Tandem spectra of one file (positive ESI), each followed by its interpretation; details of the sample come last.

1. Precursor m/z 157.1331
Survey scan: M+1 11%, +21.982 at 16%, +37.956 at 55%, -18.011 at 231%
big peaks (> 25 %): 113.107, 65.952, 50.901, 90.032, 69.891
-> Tentative composition C8H17N2O+. A better scan would help confirm this. Much of the strong signal is not assigned to this ion. It comes off at 1136 s. Energy setting: 50.

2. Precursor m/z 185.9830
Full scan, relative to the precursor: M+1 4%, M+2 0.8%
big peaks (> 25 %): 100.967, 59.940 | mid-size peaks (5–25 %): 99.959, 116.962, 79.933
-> Reads as inorganic or metal-containing ion. Estimated probability 0.80. It comes off at 1137 s. Energy setting: 50.

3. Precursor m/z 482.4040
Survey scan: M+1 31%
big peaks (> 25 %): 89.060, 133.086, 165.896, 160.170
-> Tentative composition C25H56NO7+. A better scan would help confirm this. Estimated probability 0.87. It comes off at 1137 s. Energy setting: 50.
Peaks: 160.170 C9H22NO+

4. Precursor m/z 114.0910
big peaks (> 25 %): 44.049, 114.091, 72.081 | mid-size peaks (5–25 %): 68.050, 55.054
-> Ion C6H12NO+, likely [M+H]+ of C6H11NO; structure open. Estimated probability 0.73. The spectrum may be mixed. It comes off at 1137 s. Energy setting: 50.
Chance of each structure: 1-(2,2-dimethylaziridin-1-yl)ethanone, CC(=O)N1CC1(C)C as [M+H]+: 17% | 1-(2,3-dimethylaziridin-1-yl)ethanone, CC(=O)N1C(C)C1C as [M+H]+: 10% | Norleucine, CCCCC(N)C(=O)O as [M+H-H2O]+: 5% | something else: 68%
Peaks: 114.091 C6H12NO+ (precursor) | 72.081 C4H10N+ | 68.050 C4H6N+ | 55.054 C4H7+ | 44.049 C2H6N+

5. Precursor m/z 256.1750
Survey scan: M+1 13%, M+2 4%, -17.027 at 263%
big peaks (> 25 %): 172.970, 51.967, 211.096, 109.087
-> The ion is C10H26NO6+. This ion alone may not settle the call. Much of the strong signal is not assigned to this ion. It comes off at 1138 s. Energy setting: 50.

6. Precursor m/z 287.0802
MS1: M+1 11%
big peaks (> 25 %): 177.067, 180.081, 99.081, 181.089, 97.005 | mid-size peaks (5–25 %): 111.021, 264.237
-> Tentative composition C9H21O6P2+. Estimated probability 0.70. It comes off at 1138 s. Energy setting: 50.
Chance of each structure for C9H20O6P2 [M+H]+: CCC1(COP(C)(=O)OC)COP(C)(=O)OC1: 27% | something else: 73%
Peaks: 177.067 C7H14O3P+ | 111.021 C2H8O3P+ | 99.081 C6H11O+ | 97.005 CH6O3P+

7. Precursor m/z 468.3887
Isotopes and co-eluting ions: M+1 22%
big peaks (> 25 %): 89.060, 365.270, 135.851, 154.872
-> The ion is C24H54NO7+. A better scan would help confirm this. Much of the strong signal is not assigned to this ion. It comes off at 1138 s. Energy setting: 50.

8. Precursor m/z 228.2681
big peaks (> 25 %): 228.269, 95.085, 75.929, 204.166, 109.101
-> Tentative composition C15H34N+. The spectrum may be mixed. It comes off at 1138 s. Energy setting: 50.

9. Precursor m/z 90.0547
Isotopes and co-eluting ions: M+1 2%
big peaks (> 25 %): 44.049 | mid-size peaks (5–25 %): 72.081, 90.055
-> Tentatively Alanine, CC(N)C(=O)O (C3H7NO2, [M+H]+). Class: Carboxylic acids and derivatives. Estimated probability 0.51. It comes off at 1139 s. Energy setting: 50.
Chance of each structure for C3H7NO2 [M+H]+: Alanine, CC(N)C(=O)O: 51% | Sarcosine, CNCC(=O)O: 13% | something else: 36%
Peaks: 90.055 C3H8NO2+ (precursor) | 44.049 C2H6N+

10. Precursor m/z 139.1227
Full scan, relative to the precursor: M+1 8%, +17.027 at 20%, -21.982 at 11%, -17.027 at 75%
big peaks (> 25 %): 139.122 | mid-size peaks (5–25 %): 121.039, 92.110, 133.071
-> The ion is C8H15N2+. A better scan would help confirm this. It comes off at 1139 s. Energy setting: 50.

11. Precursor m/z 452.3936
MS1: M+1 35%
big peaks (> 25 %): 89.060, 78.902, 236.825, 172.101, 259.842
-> Tentative composition C24H54NO6+. A better scan would help confirm this. Much of the strong signal is not assigned to this ion. It comes off at 1140 s. Energy setting: 50.

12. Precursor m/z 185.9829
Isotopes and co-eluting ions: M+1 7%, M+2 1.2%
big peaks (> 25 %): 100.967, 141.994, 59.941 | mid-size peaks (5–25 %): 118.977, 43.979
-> Reads as inorganic or metal-containing ion. Estimated probability 0.80. It comes off at 1141 s. Energy setting: 50.

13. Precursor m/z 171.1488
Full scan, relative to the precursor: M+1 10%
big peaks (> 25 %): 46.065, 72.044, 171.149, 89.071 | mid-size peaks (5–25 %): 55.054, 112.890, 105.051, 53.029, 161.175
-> [M+H]+ of C9H18N2O, probably 3-Cyclohexyl-1,1-dimethylurea, CN(C)C(=O)NC1CCCCC1. Estimated probability 0.89. It comes off at 1141 s. Energy setting: 50.
Chance of each structure for C9H18N2O [M+H]+: 3-Cyclohexyl-1,1-dimethylurea, CN(C)C(=O)NC1CCCCC1: 89% | something else: 11%
Peaks: 171.149 C9H19N2O+ (precursor) | 89.071 C3H9N2O+ | 72.044 C3H6NO+ | 55.054 C4H7+ | 46.065 C2H8N+

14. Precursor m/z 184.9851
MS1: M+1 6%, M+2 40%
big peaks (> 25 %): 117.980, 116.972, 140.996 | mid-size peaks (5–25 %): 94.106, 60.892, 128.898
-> Reads as inorganic or metal-containing ion. Estimated probability 0.80. It comes off at 1141 s. Energy setting: 50.

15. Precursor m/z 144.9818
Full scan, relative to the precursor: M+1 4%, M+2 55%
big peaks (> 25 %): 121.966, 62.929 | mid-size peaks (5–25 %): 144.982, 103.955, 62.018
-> Reads as inorganic or metal-containing ion. Estimated probability 0.80. It comes off at 1141 s. Energy setting: 50.

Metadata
Instrument: Thermo Orbitrap Exploris 240
Run type: blank
Title: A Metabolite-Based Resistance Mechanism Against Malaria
